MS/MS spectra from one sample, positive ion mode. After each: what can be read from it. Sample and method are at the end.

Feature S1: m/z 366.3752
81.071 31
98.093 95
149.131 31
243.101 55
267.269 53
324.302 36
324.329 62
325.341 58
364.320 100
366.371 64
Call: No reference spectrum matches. Formula: undetermined. Neutral losses: C3H6 to 324.329. Fragments with one fitting formula: 81.071 C6H9+. Retention 438 s.

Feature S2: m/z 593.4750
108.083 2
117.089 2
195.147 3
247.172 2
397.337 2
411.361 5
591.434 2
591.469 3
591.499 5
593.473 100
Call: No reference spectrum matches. Formula: undetermined. Retention 428 s.

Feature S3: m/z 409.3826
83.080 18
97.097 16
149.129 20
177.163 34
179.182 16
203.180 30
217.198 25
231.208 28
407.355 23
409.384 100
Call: Tentative composition C30H49+. Retention 438 s.

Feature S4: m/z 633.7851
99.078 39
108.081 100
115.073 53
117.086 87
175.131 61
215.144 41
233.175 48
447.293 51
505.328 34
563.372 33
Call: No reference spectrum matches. Formula: undetermined. Fragments with one fitting formula: 108.081 C7H10N+. Retention 445 s.

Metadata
Organism or sample type: Homo sapiens
MS platform: maXis
Material: skin
Clinical group: healthy
Project: DrugMetabolism
Accession: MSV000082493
